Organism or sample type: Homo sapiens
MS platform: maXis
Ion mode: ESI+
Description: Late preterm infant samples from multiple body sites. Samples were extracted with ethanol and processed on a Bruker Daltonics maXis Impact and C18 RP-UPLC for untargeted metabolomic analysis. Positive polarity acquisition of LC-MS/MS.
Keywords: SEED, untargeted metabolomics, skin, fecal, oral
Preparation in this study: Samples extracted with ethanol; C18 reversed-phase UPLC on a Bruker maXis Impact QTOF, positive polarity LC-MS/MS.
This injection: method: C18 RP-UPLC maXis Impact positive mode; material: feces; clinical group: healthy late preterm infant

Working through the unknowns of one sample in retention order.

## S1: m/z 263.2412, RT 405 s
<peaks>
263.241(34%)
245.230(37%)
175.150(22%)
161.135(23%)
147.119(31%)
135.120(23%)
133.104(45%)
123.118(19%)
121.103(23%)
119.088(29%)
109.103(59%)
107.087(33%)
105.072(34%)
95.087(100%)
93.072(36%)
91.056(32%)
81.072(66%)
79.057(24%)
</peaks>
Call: Losses from the precursor: H2O to 245.230. Formula: undetermined. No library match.

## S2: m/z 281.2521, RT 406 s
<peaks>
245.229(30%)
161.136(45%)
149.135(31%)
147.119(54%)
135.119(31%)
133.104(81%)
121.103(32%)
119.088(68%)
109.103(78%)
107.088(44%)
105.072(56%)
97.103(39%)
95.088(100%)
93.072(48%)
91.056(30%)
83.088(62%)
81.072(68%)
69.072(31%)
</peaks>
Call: Formula: undetermined. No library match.

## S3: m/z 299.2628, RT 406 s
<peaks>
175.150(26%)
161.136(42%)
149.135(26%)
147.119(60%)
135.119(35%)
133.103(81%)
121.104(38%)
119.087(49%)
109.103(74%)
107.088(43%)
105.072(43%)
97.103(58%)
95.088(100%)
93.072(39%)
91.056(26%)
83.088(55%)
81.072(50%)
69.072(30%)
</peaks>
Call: Formula: undetermined. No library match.

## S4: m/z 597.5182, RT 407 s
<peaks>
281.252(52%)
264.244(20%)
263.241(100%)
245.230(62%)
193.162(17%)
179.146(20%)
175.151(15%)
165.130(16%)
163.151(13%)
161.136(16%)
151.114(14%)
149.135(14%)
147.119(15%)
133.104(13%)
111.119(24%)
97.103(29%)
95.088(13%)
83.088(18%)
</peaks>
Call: Low-mass fragments fit 151.114 C10H15O+, 111.119 C8H15+, 97.103 C7H13+. Formula: undetermined. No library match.

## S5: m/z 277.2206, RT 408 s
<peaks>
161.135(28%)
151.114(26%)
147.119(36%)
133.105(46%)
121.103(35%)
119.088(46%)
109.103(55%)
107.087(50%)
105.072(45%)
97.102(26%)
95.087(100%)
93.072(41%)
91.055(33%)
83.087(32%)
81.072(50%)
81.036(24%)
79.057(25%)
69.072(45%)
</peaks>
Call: Formula: undetermined. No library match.

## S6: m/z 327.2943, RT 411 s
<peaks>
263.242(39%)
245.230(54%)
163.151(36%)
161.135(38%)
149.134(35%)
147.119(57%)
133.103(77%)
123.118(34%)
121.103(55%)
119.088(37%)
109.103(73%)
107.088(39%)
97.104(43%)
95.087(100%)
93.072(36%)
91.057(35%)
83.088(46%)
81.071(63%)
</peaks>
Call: Low-mass fragments fit 123.118 C9H15+, 95.087 C7H11+, 81.071 C6H9+. Formula: undetermined. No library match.

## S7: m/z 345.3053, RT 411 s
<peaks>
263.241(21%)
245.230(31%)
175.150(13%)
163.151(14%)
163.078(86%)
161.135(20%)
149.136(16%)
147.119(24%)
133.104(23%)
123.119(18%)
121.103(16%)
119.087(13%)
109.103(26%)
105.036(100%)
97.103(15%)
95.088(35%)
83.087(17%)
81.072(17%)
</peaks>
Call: Low-mass fragments fit 123.119 C9H15+, 119.087 C9H11+, 109.103 C8H13+. Formula: undetermined. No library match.

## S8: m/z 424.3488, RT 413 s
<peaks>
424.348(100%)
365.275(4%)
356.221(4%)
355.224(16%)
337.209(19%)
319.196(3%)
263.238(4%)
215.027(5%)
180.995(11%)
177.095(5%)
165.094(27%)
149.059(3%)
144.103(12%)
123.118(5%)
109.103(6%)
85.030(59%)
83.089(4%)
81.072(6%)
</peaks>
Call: Low-mass fragments fit 123.118 C9H15+, 109.103 C8H13+. Formula: undetermined. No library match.

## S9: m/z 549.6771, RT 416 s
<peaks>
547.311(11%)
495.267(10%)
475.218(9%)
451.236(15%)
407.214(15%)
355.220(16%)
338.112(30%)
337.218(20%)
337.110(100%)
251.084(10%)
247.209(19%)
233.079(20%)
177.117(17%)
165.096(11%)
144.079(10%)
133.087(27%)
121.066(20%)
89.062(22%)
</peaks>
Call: Low-mass fragments fit 121.066 C8H9O+, 89.062 C4H9O2+. Formula: undetermined. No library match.

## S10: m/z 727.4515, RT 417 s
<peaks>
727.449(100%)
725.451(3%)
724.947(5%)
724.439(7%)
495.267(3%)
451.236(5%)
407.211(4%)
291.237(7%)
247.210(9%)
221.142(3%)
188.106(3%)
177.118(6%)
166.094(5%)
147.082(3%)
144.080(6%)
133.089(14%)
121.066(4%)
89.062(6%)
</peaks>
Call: Low-mass fragments fit 121.066 C8H9O+. Formula: undetermined. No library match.

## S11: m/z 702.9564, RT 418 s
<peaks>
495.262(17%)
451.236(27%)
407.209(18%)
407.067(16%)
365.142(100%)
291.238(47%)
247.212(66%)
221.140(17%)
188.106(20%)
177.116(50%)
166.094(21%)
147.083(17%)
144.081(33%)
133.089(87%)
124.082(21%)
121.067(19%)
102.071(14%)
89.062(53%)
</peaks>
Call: Formula: undetermined. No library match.

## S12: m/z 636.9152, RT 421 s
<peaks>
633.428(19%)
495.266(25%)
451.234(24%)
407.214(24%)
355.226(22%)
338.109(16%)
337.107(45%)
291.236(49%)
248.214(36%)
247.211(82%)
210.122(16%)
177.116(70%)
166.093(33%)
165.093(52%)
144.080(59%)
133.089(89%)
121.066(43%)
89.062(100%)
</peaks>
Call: Low-mass fragments fit 121.066 C8H9O+. Formula: undetermined. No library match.

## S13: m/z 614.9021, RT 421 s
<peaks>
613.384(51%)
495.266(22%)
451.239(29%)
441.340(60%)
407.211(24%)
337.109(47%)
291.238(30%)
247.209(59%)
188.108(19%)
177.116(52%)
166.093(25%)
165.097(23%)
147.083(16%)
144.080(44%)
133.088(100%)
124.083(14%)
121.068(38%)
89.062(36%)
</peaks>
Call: Low-mass fragments fit 89.062 C4H9O2+. Formula: undetermined. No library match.

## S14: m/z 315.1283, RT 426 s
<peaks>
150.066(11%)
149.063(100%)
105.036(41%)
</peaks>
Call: Tentative formulas, best first: C16H19N4OS+ (score 0.31, explains 93%). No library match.

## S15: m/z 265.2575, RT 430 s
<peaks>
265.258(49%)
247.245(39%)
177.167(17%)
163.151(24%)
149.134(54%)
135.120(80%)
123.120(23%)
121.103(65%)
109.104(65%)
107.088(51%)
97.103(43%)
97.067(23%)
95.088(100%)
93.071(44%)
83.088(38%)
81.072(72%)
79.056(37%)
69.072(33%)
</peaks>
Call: Formula: undetermined. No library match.

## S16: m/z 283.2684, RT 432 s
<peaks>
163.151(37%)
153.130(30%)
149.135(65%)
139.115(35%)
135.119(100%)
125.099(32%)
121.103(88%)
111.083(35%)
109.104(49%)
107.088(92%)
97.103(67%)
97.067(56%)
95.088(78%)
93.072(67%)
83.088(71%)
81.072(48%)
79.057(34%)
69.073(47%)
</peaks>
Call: Formula: undetermined. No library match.

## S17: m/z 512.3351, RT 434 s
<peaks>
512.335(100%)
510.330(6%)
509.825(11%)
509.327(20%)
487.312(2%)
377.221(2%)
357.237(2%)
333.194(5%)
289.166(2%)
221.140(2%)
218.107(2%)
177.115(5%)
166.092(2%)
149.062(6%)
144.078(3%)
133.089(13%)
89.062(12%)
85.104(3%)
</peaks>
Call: Formula: undetermined. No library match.

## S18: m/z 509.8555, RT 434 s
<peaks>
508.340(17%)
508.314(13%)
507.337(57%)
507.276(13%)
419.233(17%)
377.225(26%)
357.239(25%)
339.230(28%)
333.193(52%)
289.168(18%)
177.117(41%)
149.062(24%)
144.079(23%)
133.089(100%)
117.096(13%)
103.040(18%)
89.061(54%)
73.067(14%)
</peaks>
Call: Low-mass fragments fit 103.040 C4H7O3+, 89.061 C4H9O2+. Formula: undetermined. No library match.

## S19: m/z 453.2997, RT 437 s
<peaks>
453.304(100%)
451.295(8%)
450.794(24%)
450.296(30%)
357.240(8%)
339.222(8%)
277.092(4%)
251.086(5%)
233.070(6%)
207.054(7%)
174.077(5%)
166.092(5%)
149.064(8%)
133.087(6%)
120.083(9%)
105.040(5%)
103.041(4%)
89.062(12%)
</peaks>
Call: Composition C27H42NaO4+; not identified further. Another ion of the same compound would help confirm this.

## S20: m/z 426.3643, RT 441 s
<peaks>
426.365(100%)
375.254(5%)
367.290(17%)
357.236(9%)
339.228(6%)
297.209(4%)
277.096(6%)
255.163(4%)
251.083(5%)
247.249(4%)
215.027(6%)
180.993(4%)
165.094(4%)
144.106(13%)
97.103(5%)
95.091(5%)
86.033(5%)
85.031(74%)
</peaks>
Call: Losses from the precursor: C3H9N to 367.290. Low-mass fragments fit 97.103 C7H13+. Formula: undetermined. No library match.

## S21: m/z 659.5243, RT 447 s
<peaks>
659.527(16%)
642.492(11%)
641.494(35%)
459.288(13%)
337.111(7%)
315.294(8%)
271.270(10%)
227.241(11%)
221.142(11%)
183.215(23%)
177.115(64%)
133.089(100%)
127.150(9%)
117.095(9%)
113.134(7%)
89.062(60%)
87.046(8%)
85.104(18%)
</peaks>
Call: Ion formula probably C39H72NaO6+. The call may need more than this one scan. Some main peaks are unassigned, so the spectrum may be mixed.

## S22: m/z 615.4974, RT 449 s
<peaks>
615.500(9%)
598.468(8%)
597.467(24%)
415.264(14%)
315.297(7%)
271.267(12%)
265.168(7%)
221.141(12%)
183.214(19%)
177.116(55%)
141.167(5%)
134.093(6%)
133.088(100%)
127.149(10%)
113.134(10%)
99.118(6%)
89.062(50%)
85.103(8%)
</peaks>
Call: Ion formula probably C37H68NaO5+. The call may need more than this one scan. Some main peaks are unassigned, so the spectrum may be mixed.

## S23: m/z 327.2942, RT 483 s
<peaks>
263.242(30%)
245.231(44%)
161.136(47%)
149.135(27%) [C11H17+]
147.119(46%) [C11H15+]
135.119(33%) [C10H15+]
133.103(58%) [C10H13+]
123.119(36%) [C9H15+]
121.103(35%) [C9H13+]
119.088(35%)
109.103(64%)
107.087(36%) [C8H11+]
97.102(31%) [C7H13+]
95.088(100%)
93.072(28%) [C7H9+]
91.056(28%) [C7H7+]
83.088(32%)
81.072(53%)
</peaks>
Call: Likely formula C20H38O3 ([M+H]+, ion C20H39O3+). Confidence 0.91.
Possible structures for C20H38O3 [M+H]+ (probability): ethyl 8-(3-octyloxiran-2-yl)octanoate, CCCCCCCCC1OC1CCCCCCCC(=O)OCC 0.14 | none of these 0.86

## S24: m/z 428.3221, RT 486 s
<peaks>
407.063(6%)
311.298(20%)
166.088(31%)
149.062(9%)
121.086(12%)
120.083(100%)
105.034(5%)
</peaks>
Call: Composition C27H42NO3+; not identified further. Some main peaks are unassigned, so the spectrum may be mixed.

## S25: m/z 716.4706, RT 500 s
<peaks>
716.472(100%) [C34H70NO12S+ precursor]
713.949(3%)
401.216(3%)
399.215(11%)
283.269(5%)
184.078(13%) [C12H10NO+]
177.113(7%) [C8H17O4+]
166.095(7%)
144.081(4%)
133.087(9%) [C6H13O3+]
89.062(4%)
</peaks>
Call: Ion formula probably C34H70NO12S+. This scan alone may not settle the call. Confidence 0.53.
